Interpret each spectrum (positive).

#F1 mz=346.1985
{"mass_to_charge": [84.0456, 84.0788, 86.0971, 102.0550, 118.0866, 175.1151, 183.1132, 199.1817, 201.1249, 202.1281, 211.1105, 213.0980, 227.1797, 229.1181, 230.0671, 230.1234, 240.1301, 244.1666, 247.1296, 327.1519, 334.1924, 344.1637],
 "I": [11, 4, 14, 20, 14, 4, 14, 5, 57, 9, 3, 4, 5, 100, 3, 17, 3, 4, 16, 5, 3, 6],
 "label": ["", "", "C5H12N+", "C4H8NO2+", "C5H12NO2+", "", "C9H15N2O2+", "", "", "", "", "", "", "C10H17N2O4+", "", "", "", "", "C10H19N2O5+ loss of C5H9NO", "", "", ""]}
Annotation?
Tentative composition C15H28N3O6+. A better scan would help confirm this. Elutes at 1.4 min.
Candidates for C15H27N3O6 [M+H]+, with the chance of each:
- Glu-Val-Val, CC(C)C(NC(=O)C(NC(=O)C(N)CCC(=O)O)C(C)C)C(=O)O: 10%
- Val-Glu-Val, CC(C)C(N)C(=O)NC(CCC(=O)O)C(=O)NC(C(=O)O)C(C)C: 7%
- Leu-Asp-Val, CC(C)CC(N)C(=O)NC(CC(=O)O)C(=O)NC(C(=O)O)C(C)C: 6%
- other: 77%

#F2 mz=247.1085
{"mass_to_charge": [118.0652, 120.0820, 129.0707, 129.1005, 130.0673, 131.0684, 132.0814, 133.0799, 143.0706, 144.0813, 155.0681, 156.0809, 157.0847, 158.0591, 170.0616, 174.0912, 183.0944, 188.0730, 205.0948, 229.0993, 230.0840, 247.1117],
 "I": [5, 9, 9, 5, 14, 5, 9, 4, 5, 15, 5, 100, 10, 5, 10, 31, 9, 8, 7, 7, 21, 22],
 "label": ["C8H8N+", "", "C10H9+", "", "", "", "C9H10N+", "", "C7H11O3+", "C10H10N+", "", "C11H10N+ loss of C2H5NO3", "", "", "", "C11H12NO+ loss of C2H3NO2", "", "", "", "", "", ""]}
Best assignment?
[M+H]+ of C13H14N2O3; best candidate, uncertain: O=C(O)C1Cc2c([nH]c3ccccc23)C(CO)N1. A better scan would help confirm this. Elutes at 1.4 min.
Candidates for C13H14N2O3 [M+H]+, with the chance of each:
- O=C(O)C1Cc2c([nH]c3ccccc23)C(CO)N1: 58%
- Hyrtioreticulin C, CC1NC(C(=O)O)Cc2c[nH]c3ccc(O)c1c23: 8%
- other: 34%

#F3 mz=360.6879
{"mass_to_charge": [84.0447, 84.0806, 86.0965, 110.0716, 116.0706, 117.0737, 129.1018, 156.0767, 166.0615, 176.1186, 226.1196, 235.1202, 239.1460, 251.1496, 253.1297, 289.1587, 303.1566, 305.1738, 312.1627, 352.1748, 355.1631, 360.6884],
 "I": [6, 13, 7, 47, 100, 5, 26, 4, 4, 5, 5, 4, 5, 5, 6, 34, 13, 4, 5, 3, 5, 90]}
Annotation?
Low-mass fragments fit 116.0706 C5H10NO2+, 110.0716 C5H8N3+, 86.0965 C5H12N+, 84.0806 C5H10N+, 84.0447 C4H6NO+. No confident formula. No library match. Elutes at 1.5 min.

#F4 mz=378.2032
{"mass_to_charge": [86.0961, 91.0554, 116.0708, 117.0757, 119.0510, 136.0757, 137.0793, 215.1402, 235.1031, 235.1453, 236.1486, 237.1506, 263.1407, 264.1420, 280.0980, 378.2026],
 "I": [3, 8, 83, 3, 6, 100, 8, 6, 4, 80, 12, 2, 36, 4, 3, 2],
 "label": ["", "", "C5H10NO2+", "", "", "C8H10NO+", "", "", "", "", "", "", "", "", "", "precursor"]}
What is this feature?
Likely Tyr-Val-Pro, CC(C)C(NC(=O)C(N)Cc1ccc(O)cc1)C(=O)N1CCCC1C(=O)O or a close isomer (C19H27N3O5, [M+H]+). Likely class: Carboxylic acids and derivatives. Elutes at 1.6 min.
Candidates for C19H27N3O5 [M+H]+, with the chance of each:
- Tyr-Val-Pro, CC(C)C(NC(=O)C(N)Cc1ccc(O)cc1)C(=O)N1CCCC1C(=O)O: 70%
- Val-Tyr-Pro, CC(C)C(N)C(=O)NC(Cc1ccc(O)cc1)C(=O)N1CCCC1C(=O)O: 12%
- other: 18%

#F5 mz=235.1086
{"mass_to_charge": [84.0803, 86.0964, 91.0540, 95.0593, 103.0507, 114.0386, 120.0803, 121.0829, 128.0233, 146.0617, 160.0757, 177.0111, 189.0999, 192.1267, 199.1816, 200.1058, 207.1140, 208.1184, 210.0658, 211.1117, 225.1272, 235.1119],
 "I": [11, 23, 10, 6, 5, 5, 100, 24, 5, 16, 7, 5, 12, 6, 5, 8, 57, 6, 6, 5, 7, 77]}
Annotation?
Precursor loses CO to 207.1140. Low-mass fragments fit 91.0540 C7H7+, 86.0964 C5H12N+. No confident formula. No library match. Elutes at 1.4 min.

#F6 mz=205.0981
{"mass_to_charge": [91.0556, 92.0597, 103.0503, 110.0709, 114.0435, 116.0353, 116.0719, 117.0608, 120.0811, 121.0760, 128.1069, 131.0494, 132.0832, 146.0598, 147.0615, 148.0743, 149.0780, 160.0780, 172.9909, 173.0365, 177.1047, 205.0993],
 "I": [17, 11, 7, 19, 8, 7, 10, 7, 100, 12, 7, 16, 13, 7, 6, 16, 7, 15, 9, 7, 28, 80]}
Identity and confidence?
Low-mass fragments fit 146.0598 C9H8NO+, 128.1069 C7H14NO+, 121.0760 C7H9N2+, 120.0811 C8H10N+. Candidate ion formulas, none certain: C11H13N2O2+ (score 0.24, explains 31%). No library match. Elutes at 1.4 min.

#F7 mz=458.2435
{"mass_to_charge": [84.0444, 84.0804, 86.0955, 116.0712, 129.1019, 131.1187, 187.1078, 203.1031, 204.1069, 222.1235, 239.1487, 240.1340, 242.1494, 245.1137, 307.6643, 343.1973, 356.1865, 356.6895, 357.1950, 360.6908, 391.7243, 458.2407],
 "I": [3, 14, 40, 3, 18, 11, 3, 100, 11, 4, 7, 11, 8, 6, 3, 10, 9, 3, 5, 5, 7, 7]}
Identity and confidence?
Low-mass fragments fit 129.1019 C6H13N2O+, 84.0804 C5H10N+. No confident formula. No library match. Elutes at 1.6 min.

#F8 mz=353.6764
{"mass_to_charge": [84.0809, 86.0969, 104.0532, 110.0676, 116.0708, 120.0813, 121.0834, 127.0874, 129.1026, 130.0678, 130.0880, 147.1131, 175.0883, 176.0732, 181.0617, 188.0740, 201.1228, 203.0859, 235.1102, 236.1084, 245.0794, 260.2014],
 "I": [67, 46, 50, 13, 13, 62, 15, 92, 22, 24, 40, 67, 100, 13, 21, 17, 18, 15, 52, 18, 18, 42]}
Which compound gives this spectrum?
Low-mass fragments fit 147.1131 C6H15N2O2+, 129.1026 C6H13N2O+, 120.0813 C8H10N+, 116.0708 C5H10NO2+, 86.0969 C5H12N+, 84.0809 C5H10N+. No confident formula. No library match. Elutes at 1.4 min.

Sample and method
Sample origin: Escherichia coli
Mass spectrometer: maXis 4G
Preparation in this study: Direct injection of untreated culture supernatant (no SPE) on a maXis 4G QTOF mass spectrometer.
Extract: untreated, no SPE
Method: direct injection, maXis 4G
Setting: American Gut bloom isolates
Material: culture supernatant
Dataset: AMG Bloom Attack untreated supernatant
Keywords: bloom, bacteria, cultures
